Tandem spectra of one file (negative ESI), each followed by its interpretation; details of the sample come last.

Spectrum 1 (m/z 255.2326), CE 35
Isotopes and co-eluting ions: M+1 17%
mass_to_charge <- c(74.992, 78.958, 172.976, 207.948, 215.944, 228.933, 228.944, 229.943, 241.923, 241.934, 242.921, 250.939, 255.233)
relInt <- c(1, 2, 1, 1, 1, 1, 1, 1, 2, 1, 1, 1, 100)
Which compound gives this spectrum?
Ion C16H31O2-, likely [M-H]- of C16H32O2; structure open. Retention time: 681 s.

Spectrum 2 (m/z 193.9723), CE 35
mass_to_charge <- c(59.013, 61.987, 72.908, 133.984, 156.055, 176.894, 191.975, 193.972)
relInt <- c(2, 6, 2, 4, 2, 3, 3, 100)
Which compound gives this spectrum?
Reads as inorganic or metal-containing ion. Retention time: 682 s.

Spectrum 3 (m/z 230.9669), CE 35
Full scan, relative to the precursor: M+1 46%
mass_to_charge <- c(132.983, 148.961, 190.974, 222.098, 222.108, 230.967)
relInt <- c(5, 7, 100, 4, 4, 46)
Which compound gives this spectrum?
Reads as inorganic or metal-containing ion. Retention time: 682 s.

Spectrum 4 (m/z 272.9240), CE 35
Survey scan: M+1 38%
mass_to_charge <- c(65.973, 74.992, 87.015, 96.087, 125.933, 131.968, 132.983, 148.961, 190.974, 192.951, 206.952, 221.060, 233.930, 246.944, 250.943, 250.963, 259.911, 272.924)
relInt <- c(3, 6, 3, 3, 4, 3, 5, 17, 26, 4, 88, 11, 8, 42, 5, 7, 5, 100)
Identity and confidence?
Reads as inorganic or metal-containing ion. Retention time: 683 s.

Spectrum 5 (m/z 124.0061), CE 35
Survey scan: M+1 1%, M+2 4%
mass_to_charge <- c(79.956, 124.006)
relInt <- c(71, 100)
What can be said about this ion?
Reads as inorganic or metal-containing ion. Retention time: 684 s.

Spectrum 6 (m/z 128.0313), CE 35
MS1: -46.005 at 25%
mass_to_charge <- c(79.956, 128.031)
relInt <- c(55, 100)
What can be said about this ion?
Reads as inorganic or metal-containing ion. Retention time: 690 s.

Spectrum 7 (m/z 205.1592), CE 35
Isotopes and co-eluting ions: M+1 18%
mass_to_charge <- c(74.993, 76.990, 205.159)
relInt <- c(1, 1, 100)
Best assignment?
Best ion formula, uncertain: C14H21O-. A better scan would help confirm this. Retention time: 692 s.

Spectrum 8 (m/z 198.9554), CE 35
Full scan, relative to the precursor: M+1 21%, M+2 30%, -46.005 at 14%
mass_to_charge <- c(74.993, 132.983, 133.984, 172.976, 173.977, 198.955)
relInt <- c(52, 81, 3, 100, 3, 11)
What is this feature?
Reads as inorganic or metal-containing ion. Retention time: 696 s.

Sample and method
Mass spectrometer: Q Exactive
Method: HILIC negative mode DDA
Treatment: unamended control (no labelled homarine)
Latitude and longitude as deposited: 48.15 N, 123.01 W
Setting: Puget Sound seawater, 8 m depth, summer
Time: 0 hours
Material: marine particulate matter on filter
Dataset: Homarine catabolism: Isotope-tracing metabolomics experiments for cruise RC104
